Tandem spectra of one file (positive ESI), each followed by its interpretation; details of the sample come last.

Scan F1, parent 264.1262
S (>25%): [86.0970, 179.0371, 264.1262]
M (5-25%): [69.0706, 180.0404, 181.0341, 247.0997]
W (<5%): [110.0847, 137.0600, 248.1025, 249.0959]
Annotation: Likely Didesethyl Chloroquine, CC(CCCN)Nc1ccnc2cc(Cl)ccc12 (C14H18ClN3, [M+H]+). Class: Quinolines and derivatives. Elutes at 1.4 min.
Candidates for C14H18ClN3 [M+H]+, with the chance of each: Didesethyl Chloroquine, CC(CCCN)Nc1ccnc2cc(Cl)ccc12 0.84 | something else 0.16
Fragment ions: m/z 69.0706 C5H9+ | m/z 86.0970 C5H12N+ (piece *C(C)CCCN) | m/z 179.0371 C9H8ClN2+ (piece *Nc1ccnc2cc(Cl)ccc12) | m/z 247.0997 C14H16ClN2+ loss of NH3 | m/z 264.1262 C14H19ClN3+ precursor

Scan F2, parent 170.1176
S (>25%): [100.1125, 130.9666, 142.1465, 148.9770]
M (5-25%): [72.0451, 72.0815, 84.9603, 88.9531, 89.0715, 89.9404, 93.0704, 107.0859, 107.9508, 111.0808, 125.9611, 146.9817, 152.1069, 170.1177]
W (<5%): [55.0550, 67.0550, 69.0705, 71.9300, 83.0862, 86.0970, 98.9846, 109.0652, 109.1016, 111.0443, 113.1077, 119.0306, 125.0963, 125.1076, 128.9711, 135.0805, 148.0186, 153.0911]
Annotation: Ion formula probably C9H16NO2+. Much of the strong signal is not assigned to this ion. Elutes at 1.4 min.

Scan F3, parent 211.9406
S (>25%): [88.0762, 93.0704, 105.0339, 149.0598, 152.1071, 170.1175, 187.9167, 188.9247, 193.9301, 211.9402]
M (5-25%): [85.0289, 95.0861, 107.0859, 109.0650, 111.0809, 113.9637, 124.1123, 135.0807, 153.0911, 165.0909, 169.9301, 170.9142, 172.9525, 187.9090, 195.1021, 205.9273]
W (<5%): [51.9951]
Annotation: Reads as inorganic or metal-containing ion. This scan alone may not settle the call. Elutes at 1.4 min.

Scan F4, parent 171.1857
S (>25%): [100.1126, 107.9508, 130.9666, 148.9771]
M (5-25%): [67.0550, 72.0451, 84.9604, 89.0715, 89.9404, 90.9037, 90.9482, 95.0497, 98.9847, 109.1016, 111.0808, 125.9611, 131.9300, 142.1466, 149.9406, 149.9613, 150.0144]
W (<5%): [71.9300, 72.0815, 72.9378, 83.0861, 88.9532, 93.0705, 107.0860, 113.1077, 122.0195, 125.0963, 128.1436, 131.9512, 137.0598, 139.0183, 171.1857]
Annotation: Ion formula probably C10H23N2+. This scan alone may not settle the call. Much of the strong signal is not assigned to this ion. Elutes at 1.4 min.

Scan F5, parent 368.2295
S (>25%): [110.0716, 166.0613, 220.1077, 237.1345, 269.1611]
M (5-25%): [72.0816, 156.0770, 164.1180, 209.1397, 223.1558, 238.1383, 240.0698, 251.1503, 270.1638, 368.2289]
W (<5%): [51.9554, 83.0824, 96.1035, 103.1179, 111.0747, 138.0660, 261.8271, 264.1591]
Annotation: Tentatively CC(C)CC(NC(=O)C(Cc1cnc[nH]1)NC(=O)C(N)C(C)C)C(=O)O or a related isomer (C17H29N5O4, [M+H]+). Class: Polypeptides. Elutes at 1.4 min.
Candidates for C17H29N5O4 [M+H]+, with the chance of each: CCC(C)C(NC(=O)C(Cc1cnc[nH]1)NC(=O)C(N)C(C)C)C(=O)O 0.12 | CC(C)CC(NC(=O)C(Cc1cnc[nH]1)NC(=O)C(N)C(C)C)C(=O)O 0.12 | something else 0.76
Fragment ions: m/z 72.0816 C4H10N+ | m/z 110.0716 C5H8N3+ | m/z 138.0660 C6H8N3O+ | m/z 156.0770 C6H10N3O2+ | m/z 164.1180 C9H14N3+ | m/z 166.0613 C7H8N3O2+ | m/z 209.1397 C10H17N4O+ | m/z 220.1077 C11H14N3O2+ | m/z 223.1558 C11H19N4O+ | m/z 237.1345 C11H17N4O2+ | m/z 251.1503 C12H19N4O2+ | m/z 269.1611 C12H21N4O3+ loss of C5H9NO | m/z 368.2289 C17H30N5O4+ precursor

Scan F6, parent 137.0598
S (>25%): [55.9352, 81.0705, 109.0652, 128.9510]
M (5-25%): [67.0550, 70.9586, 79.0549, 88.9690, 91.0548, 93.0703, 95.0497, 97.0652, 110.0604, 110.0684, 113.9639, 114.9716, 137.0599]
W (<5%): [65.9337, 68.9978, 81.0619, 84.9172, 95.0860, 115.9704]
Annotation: Ion formula C8H9O2+; adduct and structure open. This scan alone may not settle the call. Much of the strong signal is not assigned to this ion. Elutes at 1.4 min.

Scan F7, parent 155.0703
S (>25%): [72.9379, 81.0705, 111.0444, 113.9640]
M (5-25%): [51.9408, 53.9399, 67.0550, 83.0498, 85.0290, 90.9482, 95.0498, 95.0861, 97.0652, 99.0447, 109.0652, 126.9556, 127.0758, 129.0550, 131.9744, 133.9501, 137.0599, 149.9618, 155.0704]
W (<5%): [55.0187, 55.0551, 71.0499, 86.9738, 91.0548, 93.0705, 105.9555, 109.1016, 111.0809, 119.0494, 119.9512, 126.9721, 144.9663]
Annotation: Ion formula C8H11O3+; adduct and structure open. Much of the strong signal is not assigned to this ion. Elutes at 1.4 min.

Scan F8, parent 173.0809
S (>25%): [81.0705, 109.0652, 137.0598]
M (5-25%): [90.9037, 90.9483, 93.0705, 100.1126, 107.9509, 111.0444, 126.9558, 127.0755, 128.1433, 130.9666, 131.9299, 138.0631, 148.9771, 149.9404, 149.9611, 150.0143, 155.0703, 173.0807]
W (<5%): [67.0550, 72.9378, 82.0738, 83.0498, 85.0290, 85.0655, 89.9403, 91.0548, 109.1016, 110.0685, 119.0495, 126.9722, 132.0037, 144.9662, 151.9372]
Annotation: Ion C8H13O4+, likely [M+H]+ of C8H12O4; structure open. Elutes at 1.4 min.
Fragment ions: m/z 67.0550 C5H7+ | m/z 81.0705 C6H9+ loss of C2H4O4 | m/z 93.0705 C7H9+ loss of CH4O4 | m/z 109.0652 C7H9O+ loss of CH2O2 + H2O | m/z 111.0444 C6H7O2+ loss of C2H6O2 | m/z 127.0755 C7H11O2+ loss of CH2O2 | m/z 137.0598 C8H9O2+ loss of 2 H2O | m/z 155.0703 C8H11O3+ loss of H2O | m/z 173.0807 C8H13O4+ precursor

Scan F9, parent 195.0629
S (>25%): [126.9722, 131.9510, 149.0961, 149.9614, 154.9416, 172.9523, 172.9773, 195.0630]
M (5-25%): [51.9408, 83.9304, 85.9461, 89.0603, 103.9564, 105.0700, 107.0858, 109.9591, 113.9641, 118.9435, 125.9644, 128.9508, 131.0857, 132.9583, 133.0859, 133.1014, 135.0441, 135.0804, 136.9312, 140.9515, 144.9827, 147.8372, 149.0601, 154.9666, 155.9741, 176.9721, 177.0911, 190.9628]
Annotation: Ion formula C8H12NaO4+; adduct and structure open. Another ion of the same compound would help confirm this. Much of the strong signal is not assigned to this ion. Elutes at 1.5 min.

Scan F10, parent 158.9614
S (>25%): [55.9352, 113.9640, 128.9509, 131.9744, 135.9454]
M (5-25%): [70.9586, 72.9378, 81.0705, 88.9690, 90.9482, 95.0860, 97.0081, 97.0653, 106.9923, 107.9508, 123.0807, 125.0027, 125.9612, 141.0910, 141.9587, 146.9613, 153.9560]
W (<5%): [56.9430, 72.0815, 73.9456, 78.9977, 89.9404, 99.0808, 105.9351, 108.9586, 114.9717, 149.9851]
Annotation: Reads as inorganic or metal-containing ion. Elutes at 1.5 min.

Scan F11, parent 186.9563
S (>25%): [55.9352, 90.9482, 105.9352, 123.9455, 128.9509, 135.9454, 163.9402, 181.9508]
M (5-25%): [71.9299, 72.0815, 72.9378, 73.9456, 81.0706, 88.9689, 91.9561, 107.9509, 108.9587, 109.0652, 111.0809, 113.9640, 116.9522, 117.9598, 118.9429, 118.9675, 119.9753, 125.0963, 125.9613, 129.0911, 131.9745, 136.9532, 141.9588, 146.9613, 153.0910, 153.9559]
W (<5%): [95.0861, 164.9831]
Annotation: Reads as inorganic or metal-containing ion. Elutes at 1.5 min.

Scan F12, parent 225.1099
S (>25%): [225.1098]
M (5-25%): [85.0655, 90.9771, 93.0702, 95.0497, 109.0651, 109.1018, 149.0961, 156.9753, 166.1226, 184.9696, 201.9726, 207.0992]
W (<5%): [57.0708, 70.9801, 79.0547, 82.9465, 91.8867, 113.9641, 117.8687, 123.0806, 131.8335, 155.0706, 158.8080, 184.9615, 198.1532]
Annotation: Ion C10H18NaO4+, likely [M+Na]+ of C10H18O4; structure open. This scan alone may not settle the call. Elutes at 1.5 min.
Fragment ions: m/z 57.0708 C4H9+ | m/z 79.0547 C6H7+ | m/z 85.0655 C5H9O+ | m/z 93.0702 C7H9+ | m/z 95.0497 C6H7O+ | m/z 109.0651 C7H9O+ | m/z 109.1018 C8H13+ | m/z 123.0806 C8H11O+ | m/z 149.0961 C10H13O+ loss of H5NaO3 | m/z 155.0706 C8H11O3+ loss of C2H7NaO | m/z 207.0992 C10H16NaO3+ loss of H2O | m/z 225.1098 C10H18NaO4+ precursor

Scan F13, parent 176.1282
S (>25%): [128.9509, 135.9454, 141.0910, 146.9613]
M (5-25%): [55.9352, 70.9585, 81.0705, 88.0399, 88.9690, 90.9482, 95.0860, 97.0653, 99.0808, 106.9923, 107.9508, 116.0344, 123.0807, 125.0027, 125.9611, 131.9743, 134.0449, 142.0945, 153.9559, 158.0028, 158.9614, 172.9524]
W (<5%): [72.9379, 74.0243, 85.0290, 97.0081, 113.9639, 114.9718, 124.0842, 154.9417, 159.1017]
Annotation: Ion C8H18NO3+, likely [M+NH4]+ of C8H14O3; structure open. Much of the strong signal is not assigned to this ion. Elutes at 1.5 min.

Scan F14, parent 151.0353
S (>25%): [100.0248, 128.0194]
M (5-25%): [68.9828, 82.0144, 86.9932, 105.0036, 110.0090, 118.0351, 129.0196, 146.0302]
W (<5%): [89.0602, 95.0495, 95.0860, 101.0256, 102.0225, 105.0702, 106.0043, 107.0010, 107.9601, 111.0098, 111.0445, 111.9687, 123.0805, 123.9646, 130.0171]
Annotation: Likely magnesium adduct ion: MgC5H7N2O2+. Elutes at 1.5 min.

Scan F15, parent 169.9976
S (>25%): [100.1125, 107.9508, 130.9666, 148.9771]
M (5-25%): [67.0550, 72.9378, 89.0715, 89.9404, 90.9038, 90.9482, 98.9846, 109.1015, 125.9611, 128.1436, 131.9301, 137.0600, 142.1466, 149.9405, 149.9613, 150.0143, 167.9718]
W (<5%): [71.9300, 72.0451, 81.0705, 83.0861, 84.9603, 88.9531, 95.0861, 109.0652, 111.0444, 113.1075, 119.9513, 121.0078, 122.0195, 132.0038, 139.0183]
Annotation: Reads as inorganic or metal-containing ion. This scan alone may not settle the call. Elutes at 1.5 min.

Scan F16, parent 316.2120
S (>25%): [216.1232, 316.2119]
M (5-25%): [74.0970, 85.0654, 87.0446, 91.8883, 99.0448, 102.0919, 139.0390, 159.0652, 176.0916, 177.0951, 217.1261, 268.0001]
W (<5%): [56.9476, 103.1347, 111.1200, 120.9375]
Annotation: Ion C16H30NO5+, likely [M+H]+ of C16H29NO5; structure open. Elutes at 1.5 min.
Candidates for C16H29NO5 [M+H]+, with the chance of each: COC(=O)CCC(=O)OCCN1C(C)(C)CC(O)CC1(C)C 0.21 | CC1(C)CC(O)CC(C)(C)N1CCOC(=O)CCCC(=O)O (in silico) 0.06 | C=C(CC(=O)OC)OOCCN1C(C)(C)CC(O)CC1(C)C 0.05 | COC(=O)CCC(=O)OCCN1C(C)(C)CCC(O)C1(C)C 0.04 | something else 0.64
Fragment ions: m/z 74.0970 C4H12N+ | m/z 85.0654 C5H9O+ | m/z 87.0446 C4H7O2+ | m/z 99.0448 C5H7O2+ | m/z 102.0919 C5H12NO+ | m/z 139.0390 C7H7O3+ | m/z 159.0652 C7H11O4+ | m/z 176.0916 C7H14NO4+ | m/z 216.1232 C10H18NO4+ | m/z 316.2119 C16H30NO5+ precursor

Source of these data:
Organism or sample type: Homo sapiens
Instrument: Q Exactive
Study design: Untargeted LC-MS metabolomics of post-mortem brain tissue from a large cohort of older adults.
Sample: material: brain tissue
Dataset: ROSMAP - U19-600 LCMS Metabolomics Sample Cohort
